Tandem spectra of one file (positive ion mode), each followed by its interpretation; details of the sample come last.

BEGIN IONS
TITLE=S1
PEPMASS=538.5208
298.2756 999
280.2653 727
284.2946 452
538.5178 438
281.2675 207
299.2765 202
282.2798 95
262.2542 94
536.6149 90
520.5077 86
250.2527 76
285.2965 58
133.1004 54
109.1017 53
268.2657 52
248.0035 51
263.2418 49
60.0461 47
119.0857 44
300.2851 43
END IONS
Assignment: Likely the lipid Cer 34:1;O2 (C34H67NO3, [M+H]+). Confidence 0.82. Retention time: 554 s.
Peak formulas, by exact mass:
- m/z 109.1017 C8H13+
- m/z 119.0857 C9H11+
- m/z 133.1004 C10H13+
- m/z 250.2527 C17H32N+
- m/z 262.2542 C18H32N+
- m/z 280.2653 C18H34NO+
- m/z 282.2798 C18H36NO+
- m/z 284.2946 C18H38NO+
- m/z 298.2756 C18H36NO2+
- m/z 520.5077 C34H66NO2+ (H2O lost)
- m/z 538.5178 precursor

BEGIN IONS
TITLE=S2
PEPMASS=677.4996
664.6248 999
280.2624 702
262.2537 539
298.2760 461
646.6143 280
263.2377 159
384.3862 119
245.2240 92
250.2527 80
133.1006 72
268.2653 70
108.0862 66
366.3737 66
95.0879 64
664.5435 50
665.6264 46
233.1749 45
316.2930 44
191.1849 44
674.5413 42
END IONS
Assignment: Ion formula probably C40H69O8+. Another ion of the same compound would help confirm this. Some main peaks are unassigned, so the spectrum may be mixed. Retention time: 572 s.

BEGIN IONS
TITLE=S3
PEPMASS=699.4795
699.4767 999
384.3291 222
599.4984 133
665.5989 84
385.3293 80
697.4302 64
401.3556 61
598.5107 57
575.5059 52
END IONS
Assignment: Ion formula probably C40H68NaO8+. This scan alone may not settle the call. Retention time: 575 s.

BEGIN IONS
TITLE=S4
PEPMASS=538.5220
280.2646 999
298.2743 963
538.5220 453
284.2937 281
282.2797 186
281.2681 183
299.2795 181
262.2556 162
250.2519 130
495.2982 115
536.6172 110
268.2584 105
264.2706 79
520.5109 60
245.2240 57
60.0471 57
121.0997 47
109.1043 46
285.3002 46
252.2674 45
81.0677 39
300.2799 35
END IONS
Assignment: Candidate ion formulas, none certain: C34H68NO3+, score 0.90. If right, neutral C34H67NO3, [M+H]+. If C34H68NO3+: main product ions: 520.5109 C34H66NO2+, 298.2743 C18H36NO2+, 284.2937 C18H38NO+, 282.2797 C18H36NO+, 280.2646 C18H34NO+, 252.2674 C17H34N+, 250.2519 C17H32N+. Retention time: 588 s.

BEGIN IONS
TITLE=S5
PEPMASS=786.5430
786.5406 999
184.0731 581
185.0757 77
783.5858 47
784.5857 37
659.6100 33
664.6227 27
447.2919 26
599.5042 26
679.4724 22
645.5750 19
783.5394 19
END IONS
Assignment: C46H77NO7P+; most likely C46H76NO7P as [M+H]+. No structure assigned. This scan alone may not settle the call. Confidence 0.71. Retention time: 611 s.
Peak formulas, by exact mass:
- m/z 184.0731 C5H15NO4P+
- m/z 447.2919 C30H39O3+
- m/z 599.5042 C39H67O4+
- m/z 786.5406 precursor

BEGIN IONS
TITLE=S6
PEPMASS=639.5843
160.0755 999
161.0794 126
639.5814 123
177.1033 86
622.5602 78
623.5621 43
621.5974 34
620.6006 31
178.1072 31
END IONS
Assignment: Candidate ion formulas, none certain: C42H75N2O2+, score 0.68. If C42H75N2O2+: main product ions: 177.1033 C10H13N2O+, 160.0755 C10H10NO+. Retention time: 612 s.

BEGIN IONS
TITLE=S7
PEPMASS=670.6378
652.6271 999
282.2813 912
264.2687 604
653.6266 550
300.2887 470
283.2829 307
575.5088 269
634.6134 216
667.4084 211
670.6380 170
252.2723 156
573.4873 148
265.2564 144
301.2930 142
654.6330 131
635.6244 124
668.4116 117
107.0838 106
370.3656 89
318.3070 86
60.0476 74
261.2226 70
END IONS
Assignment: Ion formula probably C41H84NO5+. This scan alone may not settle the call. Retention time: 626 s.

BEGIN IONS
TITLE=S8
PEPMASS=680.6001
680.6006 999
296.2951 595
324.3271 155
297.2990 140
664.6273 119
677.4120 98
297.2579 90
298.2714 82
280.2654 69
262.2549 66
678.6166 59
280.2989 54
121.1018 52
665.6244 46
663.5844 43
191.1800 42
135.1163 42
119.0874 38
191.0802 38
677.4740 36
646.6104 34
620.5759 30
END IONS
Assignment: Low-mass fragments fit 135.1163 C10H15+, 121.1018 C9H13+. Retention time: 633 s.

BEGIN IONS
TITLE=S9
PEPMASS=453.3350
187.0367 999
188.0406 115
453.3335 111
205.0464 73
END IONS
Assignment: Ion formula probably C28H46NaO3+. Confidence 0.58. Retention time: 639 s.
Possible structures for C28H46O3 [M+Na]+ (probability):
- Cc1c(O)cc2c(c1C=O)OC(C)(CCCC(C)CCCC(C)CCCC(C)C)CC2, p=11%
- Cc1cc(O)c(C=O)c2c1OC(C)(CCCC(C)CCCC(C)CCCC(C)C)CC2, p=10%
- CC(=O)c1c(O)ccc2c1OC(C)(CCCC(C)CCCC(C)CCCC(C)C)CC2, p=6%
- CC(=O)c1cc2c(cc1O)OC(C)(CCCC(C)CCCC(C)CCCC(C)C)CC2, p=4%
- other, p=69%
Peak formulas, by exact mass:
- m/z 187.0367 C9H8NaO3+
- m/z 453.3335 precursor

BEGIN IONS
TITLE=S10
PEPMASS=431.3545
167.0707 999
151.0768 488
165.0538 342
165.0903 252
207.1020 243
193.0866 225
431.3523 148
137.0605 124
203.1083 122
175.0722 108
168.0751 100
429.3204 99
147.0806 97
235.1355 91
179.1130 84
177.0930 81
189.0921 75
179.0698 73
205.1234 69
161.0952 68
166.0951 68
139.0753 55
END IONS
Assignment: C28H47O3+; most likely C28H46O3 as [M+H]+. No structure assigned. Confidence 0.70. Retention time: 641 s.
Possible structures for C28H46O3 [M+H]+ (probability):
- CC1=C(C)C2=C(CCC(C)(CCCC(C)CCCC(C)CCCC(C)C)O2)C(=O)C1=O, p=11%
- CC(=CCC1=C(O)C(C)=C(C)C(=O)C1=O)CCCC(C)CCCC(C)CCCC(C)C, p=6%
- Cc1c(O)cc2c(c1C)OC(C)(CCCC(C)CCCC(C)CCCC(C)C)CC2=O, p=5%
- Cc1c(O)cc2c(c1C=O)OC(C)(CCCC(C)CCCC(C)CCCC(C)C)CC2, p=3%
- other, p=75%
Peak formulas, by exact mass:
- m/z 137.0605 C8H9O2+
- m/z 139.0753 C8H11O2+
- m/z 147.0806 C10H11O+
- m/z 161.0952 C11H13O+
- m/z 165.0538 C9H9O3+
- m/z 165.0903 C10H13O2+
- m/z 167.0707 C9H11O3+
- m/z 179.0698 C10H11O3+
- m/z 189.0921 C12H13O2+
- m/z 193.0866 C11H13O3+
- m/z 205.1234 C13H17O2+
- m/z 207.1020 C12H15O3+
- m/z 431.3523 precursor

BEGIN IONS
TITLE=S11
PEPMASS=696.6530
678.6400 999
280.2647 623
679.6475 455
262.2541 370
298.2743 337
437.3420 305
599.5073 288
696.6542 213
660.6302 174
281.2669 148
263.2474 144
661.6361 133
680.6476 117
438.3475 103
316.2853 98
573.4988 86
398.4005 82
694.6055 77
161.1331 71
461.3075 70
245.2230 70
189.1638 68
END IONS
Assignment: C43H86NO5+; most likely C43H85NO5 as [M+H]+. No structure assigned. Class: Sphingolipids. Confidence 0.94. Retention time: 661 s.
Peak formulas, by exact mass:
- m/z 161.1331 C12H17+
- m/z 189.1638 C14H21+
- m/z 262.2541 C18H32N+
- m/z 280.2647 C18H34NO+
- m/z 298.2743 C18H36NO2+
- m/z 316.2853 C18H38NO3+
- m/z 398.4005 C25H52NO2+
- m/z 660.6302 C43H82NO3+ (2 H2O lost)
- m/z 678.6400 C43H84NO4+ (H2O lost)
- m/z 696.6542 precursor

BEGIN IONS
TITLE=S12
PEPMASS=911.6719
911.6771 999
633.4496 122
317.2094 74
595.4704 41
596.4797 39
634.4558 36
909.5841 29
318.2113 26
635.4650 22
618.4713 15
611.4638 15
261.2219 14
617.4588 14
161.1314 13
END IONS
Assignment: Ion formula probably C57H92NaO7+. Retention time: 664 s.
Peak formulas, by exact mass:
- m/z 161.1314 C12H17+
- m/z 261.2219 C18H29O+
- m/z 617.4588 C41H61O4+
- m/z 911.6771 precursor

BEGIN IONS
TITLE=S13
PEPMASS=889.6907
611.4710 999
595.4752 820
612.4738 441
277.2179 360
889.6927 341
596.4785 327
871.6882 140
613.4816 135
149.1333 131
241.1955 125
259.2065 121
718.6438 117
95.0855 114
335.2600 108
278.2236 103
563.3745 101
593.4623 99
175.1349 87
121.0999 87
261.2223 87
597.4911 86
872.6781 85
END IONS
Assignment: Ion formula probably C57H93O7+. Retention time: 664 s.
Peak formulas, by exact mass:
- m/z 95.0855 C7H11+
- m/z 149.1333 C11H17+
- m/z 241.1955 C18H25+
- m/z 259.2065 C18H27O+
- m/z 261.2223 C18H29O+
- m/z 277.2179 C18H29O2+
- m/z 335.2600 C21H35O3+
- m/z 563.3745 C36H51O5+
- m/z 595.4752 C39H63O4+
- m/z 597.4911 C39H65O4+
- m/z 611.4710 C39H63O5+
- m/z 613.4816 C39H65O5+
- m/z 889.6927 precursor

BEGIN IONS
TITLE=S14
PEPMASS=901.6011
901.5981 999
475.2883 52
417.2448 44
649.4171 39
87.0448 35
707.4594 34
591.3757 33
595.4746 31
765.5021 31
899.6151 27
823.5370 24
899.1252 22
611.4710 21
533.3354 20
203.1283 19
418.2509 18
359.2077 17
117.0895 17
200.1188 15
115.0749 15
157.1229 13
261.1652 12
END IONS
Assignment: Low-mass fragments fit 157.1229 C9H17O2+, 87.0448 C4H7O2+. Retention time: 669 s.

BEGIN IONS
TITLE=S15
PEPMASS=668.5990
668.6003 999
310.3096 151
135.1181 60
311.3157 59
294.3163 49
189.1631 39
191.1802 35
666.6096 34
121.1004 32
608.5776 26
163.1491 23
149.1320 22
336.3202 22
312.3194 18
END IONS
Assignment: Neutral losses: C2H4O2 to 608.5776. Low-mass fragments fit 163.1491 C12H19+, 149.1320 C11H17+. Retention time: 674 s.

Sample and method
Source given for the study: food metagenome
Instrument: maXis
Method: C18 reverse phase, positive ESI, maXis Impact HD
Material: food
Data set: GFOP - Food - Plate1-26;28
Accession: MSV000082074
